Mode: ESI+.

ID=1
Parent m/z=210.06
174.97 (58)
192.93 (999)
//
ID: Ion formula C6H12NO7+; adduct and structure open. This scan alone may not settle the call. Elutes at 10.1 min. CE 35.

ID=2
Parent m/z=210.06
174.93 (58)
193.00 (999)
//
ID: Ion formula C6H12NO7+; adduct and structure open. This scan alone may not settle the call. Elutes at 10.2 min. CE 35.

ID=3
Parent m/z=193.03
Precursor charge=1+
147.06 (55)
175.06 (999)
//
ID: Ion formula C6H9O7+; adduct and structure open. This scan alone may not settle the call. Elutes at 10.2 min. CE 35.

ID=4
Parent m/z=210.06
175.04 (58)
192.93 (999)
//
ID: Ion formula C6H12NO7+; adduct and structure open. This scan alone may not settle the call. Elutes at 10.2 min. CE 35.

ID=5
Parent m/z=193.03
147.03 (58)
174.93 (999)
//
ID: Tentative composition C6H9O7+. This scan alone may not settle the call. Elutes at 10.2 min. CE 35.

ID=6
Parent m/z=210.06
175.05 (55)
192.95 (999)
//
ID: Ion formula C6H12NO7+; adduct and structure open. This scan alone may not settle the call. Elutes at 10.2 min. CE 35.

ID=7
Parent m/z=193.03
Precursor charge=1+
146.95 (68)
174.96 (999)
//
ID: Tentative composition C6H9O7+. This scan alone may not settle the call. Elutes at 10.2 min. CE 35.

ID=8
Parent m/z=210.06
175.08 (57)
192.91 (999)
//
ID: Ion formula C6H12NO7+; adduct and structure open. This scan alone may not settle the call. Elutes at 10.3 min. CE 35.

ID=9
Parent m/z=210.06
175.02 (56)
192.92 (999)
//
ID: Ion formula C6H12NO7+; adduct and structure open. This scan alone may not settle the call. Elutes at 10.3 min. CE 35.

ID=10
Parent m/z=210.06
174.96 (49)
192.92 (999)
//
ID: Ion formula C6H12NO7+; adduct and structure open. This scan alone may not settle the call. Elutes at 10.3 min. CE 35.

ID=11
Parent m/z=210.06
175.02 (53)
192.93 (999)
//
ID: Ion formula C6H12NO7+; adduct and structure open. This scan alone may not settle the call. Elutes at 10.3 min. CE 35.

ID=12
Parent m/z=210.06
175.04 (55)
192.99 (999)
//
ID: Tentative composition C6H12NO7+. This ion alone may not settle the call. Elutes at 10.4 min. CE 35.

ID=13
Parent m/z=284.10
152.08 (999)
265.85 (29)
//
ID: Ion formula C10H14N5O5+; adduct and structure open. This scan alone may not settle the call. Elutes at 10.6 min. CE 35.

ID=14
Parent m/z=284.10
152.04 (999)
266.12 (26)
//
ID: Ion formula C10H14N5O5+; adduct and structure open. This scan alone may not settle the call. Elutes at 10.6 min. CE 35.
Possible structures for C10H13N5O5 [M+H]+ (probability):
  30% Guanosine, Nc1nc2c(ncn2C2OC(CO)C(O)C2O)c(=O)[nH]1
  70% none of these

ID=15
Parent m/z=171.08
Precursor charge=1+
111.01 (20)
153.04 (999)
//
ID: Tentative composition C7H11N2O3+. This scan alone may not settle the call. Elutes at 10.7 min. CE 35.

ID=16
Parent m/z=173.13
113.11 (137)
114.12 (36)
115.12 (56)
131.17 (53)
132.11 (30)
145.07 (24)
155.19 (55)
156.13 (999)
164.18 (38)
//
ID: Tentative composition C8H17N2O2+. This scan alone may not settle the call. Elutes at 11.5 min. CE 35.

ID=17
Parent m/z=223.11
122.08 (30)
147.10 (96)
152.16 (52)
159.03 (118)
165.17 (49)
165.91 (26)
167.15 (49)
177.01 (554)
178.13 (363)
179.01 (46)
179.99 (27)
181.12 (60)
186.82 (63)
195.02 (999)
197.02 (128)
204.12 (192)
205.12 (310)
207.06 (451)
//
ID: Tentative composition C11H15N2O3+. This ion alone may not settle the call. Elutes at 11.6 min. CE 35.

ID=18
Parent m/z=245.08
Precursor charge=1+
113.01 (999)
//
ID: Ion formula C9H13N2O6+; adduct and structure open. This scan alone may not settle the call. Elutes at 11.7 min. CE 35.

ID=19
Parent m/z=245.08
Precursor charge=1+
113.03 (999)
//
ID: Ion formula C9H13N2O6+; adduct and structure open. This scan alone may not settle the call. Elutes at 11.7 min. CE 35.

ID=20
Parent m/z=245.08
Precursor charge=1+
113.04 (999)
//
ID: Tentative composition C9H13N2O6+. This scan alone may not settle the call. Elutes at 11.8 min. CE 35.

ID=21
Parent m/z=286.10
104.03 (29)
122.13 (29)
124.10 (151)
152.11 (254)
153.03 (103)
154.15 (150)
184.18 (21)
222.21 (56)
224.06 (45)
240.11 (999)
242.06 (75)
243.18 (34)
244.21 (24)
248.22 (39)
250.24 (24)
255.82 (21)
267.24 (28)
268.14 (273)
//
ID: Tentative composition C11H16N3O6+. This ion alone may not settle the call. Elutes at 11.8 min. CE 35.

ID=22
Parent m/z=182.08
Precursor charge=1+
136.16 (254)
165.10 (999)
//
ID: Ion formula C9H12NO3+; adduct and structure open. This scan alone may not settle the call. Elutes at 12.0 min. CE 35.

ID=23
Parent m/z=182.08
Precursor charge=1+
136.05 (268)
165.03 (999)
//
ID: Ion formula C9H12NO3+; adduct and structure open. This scan alone may not settle the call. Elutes at 12.0 min. CE 35.

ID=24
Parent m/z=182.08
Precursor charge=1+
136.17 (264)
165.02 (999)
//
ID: Ion formula C9H12NO3+; adduct and structure open. This scan alone may not settle the call. Elutes at 12.0 min. CE 35.

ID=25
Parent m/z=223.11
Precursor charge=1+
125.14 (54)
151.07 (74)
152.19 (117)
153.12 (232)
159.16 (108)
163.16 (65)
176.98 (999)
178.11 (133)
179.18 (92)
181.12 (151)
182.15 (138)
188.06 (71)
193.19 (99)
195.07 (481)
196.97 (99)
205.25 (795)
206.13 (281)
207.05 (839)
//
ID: Ion formula C11H15N2O3+; adduct and structure open. This ion alone may not settle the call. Elutes at 12.0 min. CE 35.

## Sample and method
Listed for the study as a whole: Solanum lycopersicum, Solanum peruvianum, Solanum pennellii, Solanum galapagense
Mass spectrometer: LTQ-FT (Thermo Fisher Scientific)
This injection: organism: Solanum lycopersicum; tissue: fruit; cultivar: Micro-Tom
Data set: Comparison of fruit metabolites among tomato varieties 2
